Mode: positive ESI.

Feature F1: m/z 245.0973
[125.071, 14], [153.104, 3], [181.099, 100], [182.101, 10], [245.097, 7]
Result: The ion is C10H17N2O3S+. tR 0.5 min.

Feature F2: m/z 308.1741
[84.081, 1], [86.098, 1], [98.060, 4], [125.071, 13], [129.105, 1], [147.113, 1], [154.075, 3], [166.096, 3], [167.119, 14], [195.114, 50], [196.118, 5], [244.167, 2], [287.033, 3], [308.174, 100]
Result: Likely formula C14H21N5O3 ([M+H]+, ion C14H22N5O3+). (p = 0.80). tR 0.6 min.

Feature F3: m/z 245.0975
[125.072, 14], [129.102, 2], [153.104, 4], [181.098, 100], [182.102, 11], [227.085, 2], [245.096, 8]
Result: Tentatively Cyclo(L-Pro-OMet), C[S+]([O-])CCC1NC(=O)C2CCCN2C1=O or a related isomer (C10H16N2O3S, [M+H]+). (p = 0.63). tR 0.6 min.
Chance of each structure for C10H16N2O3S [M+H]+: Cyclo(L-Pro-OMet), C[S+]([O-])CCC1NC(=O)C2CCCN2C1=O (0.63) | other (0.37)

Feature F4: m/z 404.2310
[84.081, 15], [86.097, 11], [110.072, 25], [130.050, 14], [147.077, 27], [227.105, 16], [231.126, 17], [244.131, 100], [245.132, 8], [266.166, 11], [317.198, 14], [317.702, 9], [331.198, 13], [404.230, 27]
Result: Small ions: 86.097 C5H12N+, 84.081 C5H10N+. Often a marker: 84.081 (lysine or pipecolate immonium); isomers are possible. tR 0.6 min.

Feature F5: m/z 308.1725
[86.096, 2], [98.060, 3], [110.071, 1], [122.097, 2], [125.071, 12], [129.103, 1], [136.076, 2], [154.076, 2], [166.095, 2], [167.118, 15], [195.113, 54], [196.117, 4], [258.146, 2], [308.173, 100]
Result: Likely formula C14H21N5O3 ([M+H]+, ion C14H22N5O3+). (p = 0.82). tR 0.6 min.

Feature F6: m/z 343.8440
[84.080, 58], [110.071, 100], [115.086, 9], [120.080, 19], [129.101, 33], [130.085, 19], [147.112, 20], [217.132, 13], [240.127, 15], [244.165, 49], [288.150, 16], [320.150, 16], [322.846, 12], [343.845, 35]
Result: Small ions: 115.086 C5H11N2O+, 84.080 C5H10N+. Often a marker: 84.080 (lysine or pipecolate immonium); isomers are possible. tR 0.7 min.

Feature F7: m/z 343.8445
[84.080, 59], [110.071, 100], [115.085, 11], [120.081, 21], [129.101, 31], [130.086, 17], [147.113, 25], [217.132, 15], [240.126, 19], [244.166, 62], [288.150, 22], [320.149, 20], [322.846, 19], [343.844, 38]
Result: Small ions: 115.085 C5H11N2O+, 84.080 C5H10N+. Often a marker: 84.080 (lysine or pipecolate immonium); isomers are possible. tR 0.7 min.

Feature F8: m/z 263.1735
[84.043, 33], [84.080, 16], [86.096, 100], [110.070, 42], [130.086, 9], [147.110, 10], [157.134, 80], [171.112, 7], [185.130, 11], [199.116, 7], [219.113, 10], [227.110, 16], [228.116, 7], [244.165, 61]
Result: Best ion formula, uncertain: C15H23N2O2+. A better scan would help confirm this. (p = 0.55). tR 0.7 min.

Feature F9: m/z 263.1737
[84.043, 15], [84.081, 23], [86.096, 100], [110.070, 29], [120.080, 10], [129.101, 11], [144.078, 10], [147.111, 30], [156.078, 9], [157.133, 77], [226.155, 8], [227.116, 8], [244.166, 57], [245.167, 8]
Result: Best ion formula, uncertain: C15H23N2O2+. A better scan would help confirm this. (p = 0.63). tR 0.8 min.

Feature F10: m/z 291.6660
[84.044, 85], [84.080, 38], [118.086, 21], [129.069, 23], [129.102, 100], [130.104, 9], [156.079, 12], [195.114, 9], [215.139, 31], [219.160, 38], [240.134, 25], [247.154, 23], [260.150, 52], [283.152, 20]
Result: Small ions: 84.080 C5H10N+. Often a marker: 84.080 (lysine or pipecolate immonium); isomers are possible. tR 0.8 min.

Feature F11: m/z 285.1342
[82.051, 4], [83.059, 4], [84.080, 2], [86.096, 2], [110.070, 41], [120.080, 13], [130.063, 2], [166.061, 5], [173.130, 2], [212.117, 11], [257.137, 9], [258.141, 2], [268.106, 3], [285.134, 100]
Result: Neutral losses: CO to 257.137. Fragment formulas: 212.117 C13H14N3+, 120.080 C8H10N+, 110.070 C5H8N3+. Tentatively CYCLO(-HIS-PHE), O=C1NC(Cc2cnc[nH]2)C(=O)NC1Cc1ccccc1 or a related isomer (C15H16N4O2, [M+H]+). (p = 0.70). tR 0.8 min.
Chance of each structure: CYCLO(-HIS-PHE), O=C1NC(Cc2cnc[nH]2)C(=O)NC1Cc1ccccc1 as [M+H]+ (0.70) | Phe-his, NC(Cc1ccccc1)C(=O)NC(Cc1cnc[nH]1)C(=O)O as [M+H-H2O]+ (0.09) | other (0.21)

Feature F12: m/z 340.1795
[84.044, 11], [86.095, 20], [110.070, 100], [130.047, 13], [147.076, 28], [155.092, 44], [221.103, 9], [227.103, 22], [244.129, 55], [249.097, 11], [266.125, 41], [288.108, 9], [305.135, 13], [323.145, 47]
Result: Small ions: 86.095 C5H12N+. Often a marker: 86.095 (leucine or isoleucine immonium); isomers are possible. tR 0.9 min.

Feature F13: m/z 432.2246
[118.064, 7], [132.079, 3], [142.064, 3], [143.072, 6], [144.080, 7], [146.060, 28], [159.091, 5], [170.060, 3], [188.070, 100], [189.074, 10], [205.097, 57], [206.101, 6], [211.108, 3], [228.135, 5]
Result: Tentatively CC(C)CC(NC(=O)C(N)CC(N)=O)C(=O)NC(Cc1c[nH]c2ccccc12)C(=O)O or a related isomer (C21H29N5O5, [M+H]+). Likely class: Polypeptides. (p = 0.52). tR 0.9 min.
Chance of each structure for C21H29N5O5 [M+H]+: CC(C)CC(NC(=O)C(N)CC(N)=O)C(=O)NC(Cc1c[nH]c2ccccc12)C(=O)O (0.23) | CCC(C)C(NC(=O)C(N)CC(N)=O)C(=O)NC(Cc1c[nH]c2ccccc12)C(=O)O (0.07) | other (0.70)

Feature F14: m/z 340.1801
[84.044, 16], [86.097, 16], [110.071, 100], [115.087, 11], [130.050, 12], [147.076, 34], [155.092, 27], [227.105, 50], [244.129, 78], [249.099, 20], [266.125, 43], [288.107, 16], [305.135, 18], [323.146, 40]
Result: [M+H]+ of C18H21N5O2; best candidate, uncertain: Alogliptin, Cn1c(=O)cc(N2CCCC(N)C2)n(Cc2ccccc2C#N)c1=O. A better scan would help confirm this. (p = 0.51). tR 0.9 min.
Chance of each structure for C18H21N5O2 [M+H]+: Alogliptin, Cn1c(=O)cc(N2CCCC(N)C2)n(Cc2ccccc2C#N)c1=O (0.51) | other (0.49)

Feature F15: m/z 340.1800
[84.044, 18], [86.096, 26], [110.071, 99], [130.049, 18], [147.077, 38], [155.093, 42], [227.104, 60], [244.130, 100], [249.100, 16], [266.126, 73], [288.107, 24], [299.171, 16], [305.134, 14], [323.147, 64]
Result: Tentatively Alogliptin, Cn1c(=O)cc(N2CCCC(N)C2)n(Cc2ccccc2C#N)c1=O or a related isomer (C18H21N5O2, [M+H]+). A better scan would help confirm this. (p = 0.70). tR 0.9 min.
Chance of each structure for C18H21N5O2 [M+H]+: Alogliptin, Cn1c(=O)cc(N2CCCC(N)C2)n(Cc2ccccc2C#N)c1=O (0.39) | other (0.61)

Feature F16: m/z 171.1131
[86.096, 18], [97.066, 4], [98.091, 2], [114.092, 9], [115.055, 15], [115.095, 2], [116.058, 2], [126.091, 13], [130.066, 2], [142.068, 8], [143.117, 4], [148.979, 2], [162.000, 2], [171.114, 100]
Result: Neutral losses: CO to 143.117, CH3NO to 126.091. Likely formula C8H14N2O2 ([M+H]+, ion C8H15N2O2+). A better scan would help confirm this. (p = 0.92). tR 0.9 min.
Chance of each structure for C8H14N2O2 [M+H]+: 3,3-diethylpiperazine-2,5-dione, CCC1(CC)NC(=O)CNC1=O (0.17) | 3-(2-methylpropyl)piperazine-2,5-dione, CC(C)CC1NC(=O)CNC1=O (0.09) | CCC(C)C1NC(=O)CNC1=O (0.05) | 3,3-diethylpiperazine-2,6-dione, CCC1(CC)NCC(=O)NC1=O (0.03) | other (0.66)

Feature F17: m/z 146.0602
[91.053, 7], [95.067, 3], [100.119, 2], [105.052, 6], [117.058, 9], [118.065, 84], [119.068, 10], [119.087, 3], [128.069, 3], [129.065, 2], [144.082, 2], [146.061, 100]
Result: Neutral losses: CO to 118.065. The ion is C9H8NO+. A better scan would help confirm this. (p = 0.98). tR 0.9 min.

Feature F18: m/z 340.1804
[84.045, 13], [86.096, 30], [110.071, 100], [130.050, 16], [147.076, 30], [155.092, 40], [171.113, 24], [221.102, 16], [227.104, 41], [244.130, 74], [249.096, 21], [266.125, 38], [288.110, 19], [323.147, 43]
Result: Tentatively Alogliptin, Cn1c(=O)cc(N2CCCC(N)C2)n(Cc2ccccc2C#N)c1=O or a related isomer (C18H21N5O2, [M+H]+). A better scan would help confirm this. (p = 0.63). tR 1.0 min.
Chance of each structure for C18H21N5O2 [M+H]+: Alogliptin, Cn1c(=O)cc(N2CCCC(N)C2)n(Cc2ccccc2C#N)c1=O (0.39) | other (0.61)

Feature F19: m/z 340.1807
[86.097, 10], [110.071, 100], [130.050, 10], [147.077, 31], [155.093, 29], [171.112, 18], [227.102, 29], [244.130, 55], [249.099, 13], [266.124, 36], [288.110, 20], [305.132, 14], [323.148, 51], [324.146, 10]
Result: Small ions: 86.097 C5H12N+. tR 1.0 min.

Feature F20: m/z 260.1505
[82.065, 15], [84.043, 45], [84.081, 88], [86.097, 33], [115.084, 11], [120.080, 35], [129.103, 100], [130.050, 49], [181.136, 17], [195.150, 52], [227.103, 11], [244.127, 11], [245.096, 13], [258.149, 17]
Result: Best ion formula, uncertain: C12H22NO5+. The call may need more than this one scan. (p = 0.81). tR 1.0 min.

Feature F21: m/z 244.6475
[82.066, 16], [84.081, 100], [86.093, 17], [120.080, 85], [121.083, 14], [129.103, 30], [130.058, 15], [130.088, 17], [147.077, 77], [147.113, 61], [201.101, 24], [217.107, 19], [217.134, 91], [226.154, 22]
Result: Unknown. tR 1.0 min.

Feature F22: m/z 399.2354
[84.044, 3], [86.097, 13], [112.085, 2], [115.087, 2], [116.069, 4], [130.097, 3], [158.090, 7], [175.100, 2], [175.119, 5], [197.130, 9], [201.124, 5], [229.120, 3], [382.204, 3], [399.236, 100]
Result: [M+H]+ of C17H30N6O5; probably Pyroglutamylisoleucylarginine, CCC(C)C(NC(=O)C1CCC(=O)N1)C(=O)NC(CCCN=C(N)N)C(=O)O or a near isomer. (p = 0.77). tR 1.0 min.
Chance of each structure for C17H30N6O5 [M+H]+: CC(C)CC(NC(=O)C1CCC(=O)N1)C(=O)NC(CCCN=C(N)N)C(=O)O (0.13) | Pyroglutamylisoleucylarginine, CCC(C)C(NC(=O)C1CCC(=O)N1)C(=O)NC(CCCN=C(N)N)C(=O)O (0.08) | other (0.79)

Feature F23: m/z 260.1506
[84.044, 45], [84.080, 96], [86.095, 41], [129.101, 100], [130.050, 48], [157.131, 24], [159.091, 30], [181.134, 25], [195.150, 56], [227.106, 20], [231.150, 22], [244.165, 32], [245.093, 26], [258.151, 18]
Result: Best ion formula, uncertain: C12H22NO5+. The call may need more than this one scan. Much of the strong signal is not assigned to this ion. tR 1.0 min.

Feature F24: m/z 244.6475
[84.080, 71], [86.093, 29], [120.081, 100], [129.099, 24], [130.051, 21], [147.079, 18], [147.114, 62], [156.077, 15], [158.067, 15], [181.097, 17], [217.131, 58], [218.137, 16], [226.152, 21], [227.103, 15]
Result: Unknown. tR 1.0 min.

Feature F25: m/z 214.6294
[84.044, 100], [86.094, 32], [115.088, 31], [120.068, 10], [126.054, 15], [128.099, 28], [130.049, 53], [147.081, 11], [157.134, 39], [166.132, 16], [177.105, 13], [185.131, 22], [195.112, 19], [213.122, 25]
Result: No confident match or formula. tR 1.0 min.

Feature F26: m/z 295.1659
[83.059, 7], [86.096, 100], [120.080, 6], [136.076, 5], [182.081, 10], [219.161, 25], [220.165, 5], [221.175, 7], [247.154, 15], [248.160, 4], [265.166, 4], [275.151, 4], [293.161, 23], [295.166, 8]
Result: [M+H]+ of C15H22N2O4; probably H-Leu-Tyr-OH, CC(C)CC(N)C(=O)NC(Cc1ccc(O)cc1)C(=O)O or a near isomer. Likely class: Carboxylic acids and derivatives. (p = 0.80). tR 1.0 min.
Chance of each structure for C15H22N2O4 [M+H]+: H-Leu-Tyr-OH, CC(C)CC(N)C(=O)NC(Cc1ccc(O)cc1)C(=O)O (0.24) | Ile-Tyr, CCC(C)C(N)C(=O)NC(Cc1ccc(O)cc1)C(=O)O (0.08) | other (0.68)

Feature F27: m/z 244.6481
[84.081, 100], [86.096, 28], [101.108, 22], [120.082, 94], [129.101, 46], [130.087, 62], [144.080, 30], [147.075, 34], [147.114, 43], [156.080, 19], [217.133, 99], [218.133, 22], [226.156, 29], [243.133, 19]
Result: No confident match or formula. tR 1.0 min.

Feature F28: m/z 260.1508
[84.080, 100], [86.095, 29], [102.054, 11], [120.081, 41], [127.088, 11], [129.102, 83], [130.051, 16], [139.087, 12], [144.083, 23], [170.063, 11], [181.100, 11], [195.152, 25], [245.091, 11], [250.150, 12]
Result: Best ion formula, uncertain: C12H22NO5+. The call may need more than this one scan. tR 1.0 min.

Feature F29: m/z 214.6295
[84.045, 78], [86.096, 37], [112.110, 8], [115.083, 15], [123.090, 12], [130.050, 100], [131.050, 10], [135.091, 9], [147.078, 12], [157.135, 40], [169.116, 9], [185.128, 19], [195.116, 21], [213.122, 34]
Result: Unassigned. tR 1.0 min.

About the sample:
Species named by the depositors: Escherichia coli
Mass spectrometer: maXis 4G
Extract: solid-phase extraction, methanol eluate
Medium: tryptic soy broth
Material: culture supernatant
Project: AMG Bloom Attack
MassIVE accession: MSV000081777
